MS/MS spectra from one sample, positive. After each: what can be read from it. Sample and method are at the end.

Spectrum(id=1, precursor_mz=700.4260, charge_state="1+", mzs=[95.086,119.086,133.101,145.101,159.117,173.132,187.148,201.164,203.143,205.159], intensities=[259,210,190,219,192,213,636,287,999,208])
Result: Likely CC1(C)CCC2(C(=O)OC3OC(CO)C(O)C(O)C3O)CCC3(C)C(=CCC4C5(C)CC(O)C(O)C(CO)(CO)C5CCC43C)C2C1O or a close isomer (C36H58O12, [M+NH4]+). Confidence 0.71. tR 246 s.
Peaks:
95.086: C7H11+
119.086: C9H11+
133.101: C10H13+
145.101: C11H13+
159.117: C12H15+
173.132: C13H17+
187.148: C14H19+
201.164: C15H21+
203.143: C14H19O+
205.159: C14H21O+

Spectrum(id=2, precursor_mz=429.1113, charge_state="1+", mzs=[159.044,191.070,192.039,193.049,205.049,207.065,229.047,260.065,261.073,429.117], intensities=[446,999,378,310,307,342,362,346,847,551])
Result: No confident match or formula. tR 249 s.

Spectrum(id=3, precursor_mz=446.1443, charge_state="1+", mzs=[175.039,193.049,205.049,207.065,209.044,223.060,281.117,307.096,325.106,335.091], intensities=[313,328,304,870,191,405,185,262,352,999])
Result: Ion C22H24NO9+, likely [M+NH4]+ of C22H20O9; structure open. Confidence 0.92. tR 250 s.
Peaks:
175.039: C10H7O3+
193.049: C10H9O4+
205.049: C11H9O4+
207.065: C11H11O4+
209.044: C10H9O5+
223.060: C11H11O5+
281.117: C18H17O3+

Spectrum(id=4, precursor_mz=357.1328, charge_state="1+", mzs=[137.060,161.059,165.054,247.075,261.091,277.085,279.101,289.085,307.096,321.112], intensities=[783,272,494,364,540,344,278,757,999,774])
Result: Ion formula C20H21O6+; adduct and structure open. Confidence 1.00. tR 251 s.
Peaks:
137.060: C8H9O2+
161.059: C10H9O2+
165.054: C9H9O3+
247.075: C17H11O2+
261.091: C18H13O2+
277.085: C18H13O3+
279.101: C18H15O3+
321.112: C20H17O4+

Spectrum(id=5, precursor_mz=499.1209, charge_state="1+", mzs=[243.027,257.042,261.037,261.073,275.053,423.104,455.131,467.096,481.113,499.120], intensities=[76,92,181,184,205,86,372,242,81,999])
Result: Ion formula probably C23H24NaO11+. A better scan would help confirm this. Confidence 0.73. tR 251 s.
Peaks:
243.027: C11H8NaO5+
257.042: C12H10NaO5+
261.037: C11H10NaO6+
261.073: C12H14NaO5+
275.053: C12H12NaO6+
455.131: C22H24NaO9+
467.096: C22H20NaO10+
499.120: C23H24NaO11+ precursor

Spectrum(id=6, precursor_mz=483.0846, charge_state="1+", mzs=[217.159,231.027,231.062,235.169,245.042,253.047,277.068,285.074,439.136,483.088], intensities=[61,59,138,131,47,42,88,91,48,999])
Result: Tentative formulas, best first: C15H23N4O10S2+ 0.11. tR 252 s.

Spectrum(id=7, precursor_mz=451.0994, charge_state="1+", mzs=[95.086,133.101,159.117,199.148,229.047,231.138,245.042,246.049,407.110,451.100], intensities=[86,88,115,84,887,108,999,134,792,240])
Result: Ion C22H20NaO9+, likely [M+Na]+ of C22H20O9; structure open. Confidence 0.87. tR 252 s.
Peaks:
95.086: C7H11+
133.101: C10H13+
159.117: C12H15+
229.047: C11H10NaO4+
245.042: C11H10NaO5+
246.049: C11H11NaO5+•
407.110: C21H20NaO7+
451.100: C22H20NaO9+ precursor

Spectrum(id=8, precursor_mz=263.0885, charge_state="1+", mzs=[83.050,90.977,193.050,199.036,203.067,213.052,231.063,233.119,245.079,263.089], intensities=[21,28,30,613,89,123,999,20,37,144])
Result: Ion formula probably C12H16NaO5+. This ion alone may not settle the call. Confidence 0.75. tR 255 s.
Peaks:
231.063: C11H12NaO4+
263.089: C12H16NaO5+ precursor

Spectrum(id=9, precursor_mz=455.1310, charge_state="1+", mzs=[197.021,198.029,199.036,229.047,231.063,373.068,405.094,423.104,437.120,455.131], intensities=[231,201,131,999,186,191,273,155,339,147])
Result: Ion formula probably C22H24NaO9+. Confidence 0.66. tR 257 s.
Peaks:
197.021: C10H6NaO3+
198.029: C10H7NaO3+•
199.036: C10H8NaO3+
229.047: C11H10NaO4+
231.063: C11H12NaO4+
423.104: C21H20NaO8+
437.120: C22H22NaO8+
455.131: C22H24NaO9+ precursor

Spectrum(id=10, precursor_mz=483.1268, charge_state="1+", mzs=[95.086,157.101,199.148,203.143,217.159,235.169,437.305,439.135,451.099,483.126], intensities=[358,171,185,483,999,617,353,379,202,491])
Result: Low-mass fragments fit 157.101 C12H13+, 95.086 C7H11+. tR 258 s.

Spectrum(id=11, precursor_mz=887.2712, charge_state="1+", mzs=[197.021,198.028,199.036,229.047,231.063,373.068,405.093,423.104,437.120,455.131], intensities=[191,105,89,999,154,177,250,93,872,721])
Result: Ion formula probably C44H48NaO18+. Confidence 0.70. tR 258 s.
Peaks:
197.021: C10H6NaO3+
198.028: C10H7NaO3+•
229.047: C11H10NaO4+
231.063: C11H12NaO4+
373.068: C20H14NaO6+
437.120: C22H22NaO8+
455.131: C22H24NaO9+

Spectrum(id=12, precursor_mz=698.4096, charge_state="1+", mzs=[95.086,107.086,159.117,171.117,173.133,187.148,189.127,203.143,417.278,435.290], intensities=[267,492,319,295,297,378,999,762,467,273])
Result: [M+NH4]+ of C36H56O12; a weak lead is CC1(C)CCC2(C(=O)OC3OC(CO)C(O)C(O)C3O)CCC3(C)C(=CCC4C5(C)CC(O)C(O)C(C)(OC=O)C5CCC43C)C2C1O or something close to it. Confidence 0.51. tR 259 s.
Peaks:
95.086: C7H11+
107.086: C8H11+
159.117: C12H15+
171.117: C13H15+
173.133: C13H17+
187.148: C14H19+
189.127: C13H17O+
203.143: C14H19O+

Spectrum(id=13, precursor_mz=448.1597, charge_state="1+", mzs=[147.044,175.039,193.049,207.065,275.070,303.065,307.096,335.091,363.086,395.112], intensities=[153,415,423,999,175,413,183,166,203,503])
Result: Ion formula probably C22H26NO9+. This ion alone may not settle the call. Confidence 0.71. tR 259 s.
Peaks:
147.044: C9H7O2+
175.039: C10H7O3+
193.049: C10H9O4+
207.065: C11H11O4+
303.065: C19H11O4+
335.091: C20H15O5+
363.086: C21H15O6+
395.112: C22H19O7+

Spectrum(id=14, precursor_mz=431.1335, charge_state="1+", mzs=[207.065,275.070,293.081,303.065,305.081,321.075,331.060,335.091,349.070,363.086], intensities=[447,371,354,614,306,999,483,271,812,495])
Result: Ion C22H23O9+, likely [M+H]+ of C22H22O9; structure open. Confidence 0.75. tR 260 s.
Peaks:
207.065: C11H11O4+
293.081: C18H13O4+
305.081: C19H13O4+
321.075: C19H13O5+
331.060: C20H11O5+
335.091: C20H15O5+
349.070: C20H13O6+
363.086: C21H15O6+

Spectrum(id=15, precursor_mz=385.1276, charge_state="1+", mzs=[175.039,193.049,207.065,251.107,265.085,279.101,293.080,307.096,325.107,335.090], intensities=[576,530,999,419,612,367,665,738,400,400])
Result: Ion C21H21O7+, likely [M+H]+ of C21H20O7; structure open. Confidence 0.72. tR 267 s.
Peaks:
175.039: C10H7O3+
193.049: C10H9O4+
207.065: C11H11O4+
251.107: C17H15O2+
265.085: C17H13O3+
293.080: C18H13O4+
325.107: C19H17O5+

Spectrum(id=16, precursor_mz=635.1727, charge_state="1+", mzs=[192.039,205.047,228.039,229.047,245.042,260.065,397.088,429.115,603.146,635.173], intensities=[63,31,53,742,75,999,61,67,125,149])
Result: Ion formula probably C31H32NaO13+. Confidence 0.66. tR 268 s.
Peaks:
229.047: C11H10NaO4+
245.042: C11H10NaO5+
260.065: C12H13NaO5+•
429.115: C20H22NaO9+
603.146: C30H28NaO12+
635.173: C31H32NaO13+ precursor

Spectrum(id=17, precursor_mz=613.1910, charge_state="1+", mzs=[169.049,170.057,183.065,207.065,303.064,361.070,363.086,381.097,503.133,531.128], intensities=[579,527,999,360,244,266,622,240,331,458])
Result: Ion C31H33O13+, likely [M+H]+ of C31H32O13; structure open. Confidence 0.86. tR 268 s.
Peaks:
169.049: C8H9O4+
170.057: C8H10O4+•
183.065: C9H11O4+
207.065: C11H11O4+
381.097: C21H17O7+
503.133: C28H23O9+
531.128: C29H23O10+

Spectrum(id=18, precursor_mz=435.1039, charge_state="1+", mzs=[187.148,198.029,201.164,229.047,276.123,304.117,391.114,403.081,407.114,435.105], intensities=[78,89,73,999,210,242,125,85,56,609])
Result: Ion formula probably C22H20NaO8+. A better scan would help confirm this. Confidence 0.73. tR 269 s.
Peaks:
229.047: C11H10NaO4+
403.081: C21H16NaO7+
435.105: C22H20NaO8+ precursor

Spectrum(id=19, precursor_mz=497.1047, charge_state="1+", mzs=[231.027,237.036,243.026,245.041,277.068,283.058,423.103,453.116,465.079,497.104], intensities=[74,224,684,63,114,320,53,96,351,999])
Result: Losses from the precursor: CH4O to 465.079, CO2 to 453.116. tR 271 s.

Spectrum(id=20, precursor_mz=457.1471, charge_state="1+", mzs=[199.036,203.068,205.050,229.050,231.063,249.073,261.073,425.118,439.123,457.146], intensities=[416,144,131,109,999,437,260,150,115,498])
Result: Ion C22H26NaO9+, likely [M+Na]+ of C22H26O9; structure open. Confidence 0.78. tR 271 s.
Peaks:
199.036: C10H8NaO3+
203.068: C10H12NaO3+
205.050: C11H9O4+
229.050: C13H9O4+
231.063: C11H12NaO4+
249.073: C11H14NaO5+
261.073: C12H14NaO5+
457.146: C22H26NaO9+ precursor

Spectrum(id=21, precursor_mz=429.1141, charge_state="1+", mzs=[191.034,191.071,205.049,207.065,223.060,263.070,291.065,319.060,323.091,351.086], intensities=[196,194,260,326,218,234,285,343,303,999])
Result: Likely metal adduct ion. Confidence 0.63. tR 271 s.

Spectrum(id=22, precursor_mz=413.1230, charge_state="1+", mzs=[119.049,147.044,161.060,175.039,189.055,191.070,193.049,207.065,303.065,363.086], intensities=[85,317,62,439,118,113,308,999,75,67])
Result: Ion formula probably C22H21O8+. Confidence 0.59. tR 271 s.
Peaks:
119.049: C8H7O+
147.044: C9H7O2+
161.060: C10H9O2+
175.039: C10H7O3+
189.055: C11H9O3+
191.070: C11H11O3+
193.049: C10H9O4+
207.065: C11H11O4+
303.065: C19H11O4+
363.086: C21H15O6+

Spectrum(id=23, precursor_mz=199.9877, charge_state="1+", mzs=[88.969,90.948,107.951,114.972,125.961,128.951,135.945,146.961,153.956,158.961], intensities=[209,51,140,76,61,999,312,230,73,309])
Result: Likely inorganic or metal-containing ion. Confidence 0.80. tR 272 s.

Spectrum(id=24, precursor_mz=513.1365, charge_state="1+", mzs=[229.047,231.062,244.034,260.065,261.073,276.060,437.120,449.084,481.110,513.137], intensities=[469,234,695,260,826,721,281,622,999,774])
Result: Ion C24H26NaO11+, likely [M+Na]+ of C24H26O11; structure open. Confidence 0.88. tR 274 s.
Peaks:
229.047: C11H10NaO4+
231.062: C11H12NaO4+
244.034: C11H9NaO5+•
260.065: C12H13NaO5+•
261.073: C12H14NaO5+
276.060: C12H13NaO6+•
437.120: C22H22NaO8+
481.110: C23H22NaO10+
513.137: C24H26NaO11+ precursor

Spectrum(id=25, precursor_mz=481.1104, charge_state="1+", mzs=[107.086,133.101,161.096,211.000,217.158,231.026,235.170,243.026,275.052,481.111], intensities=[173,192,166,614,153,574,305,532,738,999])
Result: Ion C23H22NaO10+, likely [M+Na]+ of C23H22O10; structure open. A better scan would help confirm this. Confidence 0.91. tR 275 s.
Peaks:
107.086: C8H11+
133.101: C10H13+
161.096: C11H13O+
231.026: C10H8NaO5+
243.026: C11H8NaO5+
275.052: C12H12NaO6+
481.111: C23H22NaO10+ precursor

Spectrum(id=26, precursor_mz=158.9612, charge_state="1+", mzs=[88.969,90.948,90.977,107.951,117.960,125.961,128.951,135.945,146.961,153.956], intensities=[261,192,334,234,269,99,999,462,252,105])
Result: Likely inorganic or metal-containing ion. Confidence 0.80. tR 275 s.

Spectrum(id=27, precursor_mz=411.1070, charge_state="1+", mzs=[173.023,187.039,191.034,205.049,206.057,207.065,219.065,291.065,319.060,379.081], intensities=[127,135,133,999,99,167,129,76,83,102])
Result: Ion formula probably C22H19O8+. Confidence 0.52. tR 276 s.
Peaks:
187.039: C11H7O3+
191.034: C10H7O4+
205.049: C11H9O4+
207.065: C11H11O4+
219.065: C12H11O4+
291.065: C18H11O4+

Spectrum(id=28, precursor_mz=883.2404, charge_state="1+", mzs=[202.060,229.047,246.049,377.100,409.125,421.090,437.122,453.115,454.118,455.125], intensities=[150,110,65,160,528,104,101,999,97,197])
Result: Ion formula probably C44H44NaO18+. Confidence 0.66. tR 276 s.
Peaks:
202.060: C10H11NaO3+•
229.047: C11H10NaO4+
377.100: C20H18NaO6+
409.125: C21H22NaO7+
421.090: C21H18NaO8+
453.115: C22H22NaO9+

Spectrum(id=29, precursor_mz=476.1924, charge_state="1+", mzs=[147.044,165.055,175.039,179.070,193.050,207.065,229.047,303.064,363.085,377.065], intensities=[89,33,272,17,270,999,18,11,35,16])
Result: Unassigned. tR 277 s.

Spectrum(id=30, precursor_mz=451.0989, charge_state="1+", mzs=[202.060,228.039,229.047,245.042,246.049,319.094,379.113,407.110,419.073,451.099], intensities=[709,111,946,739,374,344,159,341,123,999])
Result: Ion formula probably C22H20NaO9+. A better scan would help confirm this. Confidence 0.77. tR 279 s.
Peaks:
202.060: C10H11NaO3+•
228.039: C11H9NaO4+•
229.047: C11H10NaO4+
245.042: C11H10NaO5+
319.094: C18H16NaO4+
407.110: C21H20NaO7+
451.099: C22H20NaO9+ precursor

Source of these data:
Sample origin: Stachytarpheta cayennensis
Instrument: Q Exactive
Sample: material: plant; extract: methanol-water (4:1); latitude and longitude as deposited: 21.63 N, 158.04 W; method: C18 reverse phase, positive mode, Q Exactive
Data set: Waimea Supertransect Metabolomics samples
